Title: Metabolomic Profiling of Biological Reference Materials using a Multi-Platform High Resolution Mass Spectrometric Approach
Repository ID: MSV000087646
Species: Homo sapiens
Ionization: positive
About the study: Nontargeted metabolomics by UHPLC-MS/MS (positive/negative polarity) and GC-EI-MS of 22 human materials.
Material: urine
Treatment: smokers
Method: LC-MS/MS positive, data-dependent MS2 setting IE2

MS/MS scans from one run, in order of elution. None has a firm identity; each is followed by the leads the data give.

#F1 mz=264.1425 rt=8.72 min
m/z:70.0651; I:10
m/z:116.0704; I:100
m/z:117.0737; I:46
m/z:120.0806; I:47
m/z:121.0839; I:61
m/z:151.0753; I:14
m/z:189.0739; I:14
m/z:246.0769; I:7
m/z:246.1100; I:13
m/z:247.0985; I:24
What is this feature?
Fragments with one fitting formula: 120.0806 C8H10N+, 116.0704 C5H10NO2+, 70.0651 C4H8N+. Possible markers: 120.0806 (phenylalanine immonium).

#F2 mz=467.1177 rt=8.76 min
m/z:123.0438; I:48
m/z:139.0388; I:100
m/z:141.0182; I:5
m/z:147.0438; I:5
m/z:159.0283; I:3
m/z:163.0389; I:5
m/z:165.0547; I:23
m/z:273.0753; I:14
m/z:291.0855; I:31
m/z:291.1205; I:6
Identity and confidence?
Tentatively Epicatechin-7-glucuronide, O=C(O)C1OC(Oc2cc(O)c3c(c2)OC(c2ccc(O)c(O)c2)C(O)C3)C(O)C(O)C1O or a related isomer (C21H22O12, [M+H]+). Confidence 0.51.
Annotated peaks: 291.0855: C15H15O6+ loss of C6H8O6; 273.0753: C15H13O5+ loss of C6H10O7; 165.0547: C9H9O3+; 163.0389: C9H7O3+; 147.0438: C9H7O2+; 141.0182: C6H5O4+; 139.0388: C7H7O3+; 123.0438: C7H7O2+

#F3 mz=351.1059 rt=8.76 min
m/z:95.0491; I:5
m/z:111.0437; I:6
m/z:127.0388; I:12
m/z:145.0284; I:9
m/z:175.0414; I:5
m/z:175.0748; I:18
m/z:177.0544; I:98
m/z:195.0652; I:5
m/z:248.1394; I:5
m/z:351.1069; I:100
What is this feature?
Tentatively 3-O-Feruloylquinic acid, COc1cc(C=CC(=O)OC2CC(O)(C(=O)O)CC(O)C2O)ccc1O or a related isomer (C17H20O9, [M+H-H2O]+). Confidence 0.60.
Structure candidates, most likely first: 0.45 3-O-Feruloylquinic acid, COc1cc(C=CC(=O)OC2CC(O)(C(=O)O)CC(O)C2O)ccc1O as [M+H-H2O]+; 0.08 COc1cc(C=CC(=O)OC2CC(C(=O)O)=CC(O)C2O)ccc1O as [M+H]+; 0.07 3-Feruloyl-1,5-quinolactone, COc1cc(C=CC(=O)OC2CC3(O)CC(OC3=O)C2O)ccc1O as [M+H]+; 0.05 4-Feruloylquinic acid, COc1cc(C=CC(=O)OC2C(O)CC(O)(C(=O)O)CC2O)ccc1O as [M+H-H2O]+; 0.03 COc1cc(C=CC(=O)O)ccc1OC(=O)C1=CC(O)C(O)C(O)C1 as [M+H]+; 0.32 not listed
Annotated peaks: 351.1069: precursor; 195.0652: C10H11O4+ loss of C7H8O4; 177.0544: C10H9O3+ loss of C7H10O5; 175.0748: C11H11O2+ loss of C6H8O6; 145.0284: C9H5O2+; 127.0388: C6H7O3+; 111.0437: C6H7O2+; 95.0491: C6H7O+

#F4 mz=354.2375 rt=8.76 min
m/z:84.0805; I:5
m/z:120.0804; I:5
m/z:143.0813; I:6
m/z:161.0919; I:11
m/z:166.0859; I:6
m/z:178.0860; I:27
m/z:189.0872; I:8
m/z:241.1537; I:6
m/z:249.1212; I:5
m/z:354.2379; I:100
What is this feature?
Best ion formula, uncertain: C18H32N3O4+. Confidence 0.57.
Annotated peaks: 354.2379: precursor; 241.1537: C12H21N2O3+ loss of C6H11NO; 189.0872: C7H13N2O4+ loss of C11H19N; 178.0860: C10H12NO2+ loss of C8H20N2O2; 166.0859: C9H12NO2+ loss of C9H20N2O2; 161.0919: C6H13N2O3+ loss of C12H19NO; 143.0813: C6H11N2O2+; 120.0804: C8H10N+; 84.0805: C5H10N+

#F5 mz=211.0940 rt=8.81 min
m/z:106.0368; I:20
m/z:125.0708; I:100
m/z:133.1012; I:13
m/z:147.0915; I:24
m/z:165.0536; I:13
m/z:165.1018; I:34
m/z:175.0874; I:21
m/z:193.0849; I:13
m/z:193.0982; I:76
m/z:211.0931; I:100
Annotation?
Best ion formula, uncertain: C9H16NaO4+. The call may need more than this one scan.

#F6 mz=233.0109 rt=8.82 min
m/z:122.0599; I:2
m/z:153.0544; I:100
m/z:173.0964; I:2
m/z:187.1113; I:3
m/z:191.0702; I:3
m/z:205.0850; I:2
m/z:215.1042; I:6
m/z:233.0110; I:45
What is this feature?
C8H9O6S+; most likely C8H8O6S as [M+H]+. No structure assigned. Confidence 0.82.
Annotated peaks: 233.0110: precursor; 153.0544: C8H9O3+ loss of SO3

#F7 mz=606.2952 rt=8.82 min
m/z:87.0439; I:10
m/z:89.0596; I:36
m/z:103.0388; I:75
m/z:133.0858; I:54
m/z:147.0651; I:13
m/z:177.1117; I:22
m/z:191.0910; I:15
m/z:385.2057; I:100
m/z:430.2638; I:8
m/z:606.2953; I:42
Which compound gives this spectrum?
Ranked ion formulas (unconfirmed): C24H48NO16+ (score 0.73, explains 90%). If C24H48NO16+: main product ions: 430.2638 C18H40NO10+, 385.2057 C16H33O10+, 191.0910 C8H15O5+, 177.1117 C8H17O4+, 147.0651 C6H11O4+, 133.0858 C6H13O3+, 103.0388 C4H7O3+, 89.0596 C4H9O2+, 87.0439 C4H7O2+.

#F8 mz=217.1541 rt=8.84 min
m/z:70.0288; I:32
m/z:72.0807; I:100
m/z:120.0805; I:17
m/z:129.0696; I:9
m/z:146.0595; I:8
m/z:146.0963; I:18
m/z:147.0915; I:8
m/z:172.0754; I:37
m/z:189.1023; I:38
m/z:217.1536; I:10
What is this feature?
C10H21N2O3+; most likely C10H20N2O3 as [M+H]+. No structure assigned. Confidence 0.84.
Structure candidates for C10H20N2O3 [M+H]+, most likely first: 0.20 Valylvaline, CC(C)C(N)C(=O)NC(C(=O)O)C(C)C; 0.03 2-(2-aminopentanoylamino)-3-methylbutanoic acid, CCCC(N)C(=O)NC(C(=O)O)C(C)C; 0.03 2-[[(2S)-2-amino-3-methylbutanoyl]amino]pentanoic acid, CCCC(NC(=O)C(N)C(C)C)C(=O)O; 0.74 not listed
Annotated peaks: 217.1536: precursor; 147.0915: C9H11N2+ loss of CH10O3; 146.0963: C10H12N+ loss of H9NO3; 120.0805: C8H10N+ loss of C2H11NO3; 72.0807: C4H10N+ loss of C6H11NO3; 70.0288: C3H4NO+ loss of C7H17NO2

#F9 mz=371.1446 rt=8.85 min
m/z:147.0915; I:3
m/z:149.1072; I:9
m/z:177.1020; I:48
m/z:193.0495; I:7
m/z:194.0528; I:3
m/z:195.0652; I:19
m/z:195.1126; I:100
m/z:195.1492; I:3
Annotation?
Ranked ion formulas (unconfirmed): C16H23N2O8+ (score 0.63, explains 95%). If right, neutral C16H22N2O8, [M+H]+. If C16H23N2O8+: fragments: 195.1126 C10H15N2O2+, 195.0652 C10H11O4+, 193.0495 C10H9O4+, 177.1020 C10H13N2O+, 149.1072 C9H13N2+. Losses from the precursor: C6H8O6 to 195.1126.

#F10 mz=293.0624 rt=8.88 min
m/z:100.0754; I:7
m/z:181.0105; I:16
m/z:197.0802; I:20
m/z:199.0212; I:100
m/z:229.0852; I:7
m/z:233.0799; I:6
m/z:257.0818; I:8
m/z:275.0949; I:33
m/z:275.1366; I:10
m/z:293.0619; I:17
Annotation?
Likely Phenyl glucuronide, O=C(O)C1OC(Oc2ccccc2)C(O)C(O)C1O or a close isomer (C12H14O7, [M+Na]+). Confidence 0.77.
Structure candidates for C12H14O7 [M+Na]+, most likely first: 0.77 Phenyl glucuronide, O=C(O)C1OC(Oc2ccccc2)C(O)C(O)C1O; 0.23 not listed
Annotated peaks: 293.0619: precursor; 199.0212: C6H8NaO6+ loss of C6H6O; 197.0802: C10H13O4+ loss of C2HNaO3; 181.0105: C6H6NaO5+ loss of C6H8O2

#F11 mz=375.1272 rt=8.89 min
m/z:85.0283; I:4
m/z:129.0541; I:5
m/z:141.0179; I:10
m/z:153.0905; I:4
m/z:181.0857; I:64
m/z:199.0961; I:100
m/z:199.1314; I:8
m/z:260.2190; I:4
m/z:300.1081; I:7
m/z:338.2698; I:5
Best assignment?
Best ion formula, uncertain: C16H23O10+. Confidence 0.80.
Annotated peaks: 199.0961: C10H15O4+ loss of C6H8O6; 181.0857: C10H13O3+ loss of C6H10O7; 141.0179: C6H5O4+; 129.0541: C6H9O3+

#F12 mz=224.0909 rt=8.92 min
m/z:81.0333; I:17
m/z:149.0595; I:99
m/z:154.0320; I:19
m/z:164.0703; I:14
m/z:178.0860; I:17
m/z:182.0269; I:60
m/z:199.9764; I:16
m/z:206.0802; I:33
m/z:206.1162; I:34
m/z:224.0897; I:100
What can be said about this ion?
Losses from the precursor: H2O to 206.0802, CH2O2 to 178.0860, C2H4O2 to 164.0703, C2H5NO2 to 149.0595. Fragments with one fitting formula: 81.0333 C5H5O+.

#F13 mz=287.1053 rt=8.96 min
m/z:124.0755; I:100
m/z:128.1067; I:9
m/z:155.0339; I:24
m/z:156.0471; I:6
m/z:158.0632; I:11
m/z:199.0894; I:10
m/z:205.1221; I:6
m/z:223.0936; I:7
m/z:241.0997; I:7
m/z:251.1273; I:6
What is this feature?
C12H19N2O4S+; most likely C12H18N2O4S as [M+H]+. No structure assigned. Confidence 0.84.
Structure candidates for C12H18N2O4S [M+H]+, most likely first: 0.12 CC(=O)NC(CSC1CC(=O)N2CCCC12)C(=O)O (in silico); 0.88 not listed
Annotated peaks: 241.0997: C11H17N2O2S+ loss of CH2O2; 199.0894: C9H15N2OS+ loss of C3H4O3; 158.0632: C7H12NOS+ loss of C5H7NO3; 156.0471: C7H10NOS+ loss of C5H9NO3; 155.0339: C7H7O4+ loss of C5H12N2S; 128.1067: C7H14NO+ loss of C5H5NO3S; 124.0755: C7H10NO+ loss of C5H9NO3S

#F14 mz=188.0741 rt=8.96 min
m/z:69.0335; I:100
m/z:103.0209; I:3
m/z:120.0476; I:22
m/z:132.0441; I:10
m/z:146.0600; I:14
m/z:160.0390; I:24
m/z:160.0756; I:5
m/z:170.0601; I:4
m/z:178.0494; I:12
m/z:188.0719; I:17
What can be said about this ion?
Best ion formula, uncertain: C8H14NO2S+. Another ion of the same compound would help confirm this. Confidence 0.80.
Annotated peaks: 188.0719: precursor; 120.0476: C4H10NOS+ loss of C4H4O; 69.0335: C4H5O+ loss of C4H9NOS

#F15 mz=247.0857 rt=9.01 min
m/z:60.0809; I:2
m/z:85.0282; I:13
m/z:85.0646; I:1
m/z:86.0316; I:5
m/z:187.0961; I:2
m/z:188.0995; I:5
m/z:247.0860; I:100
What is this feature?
Best ion formula, uncertain: C16H11N2O+. Another ion of the same compound would help confirm this.
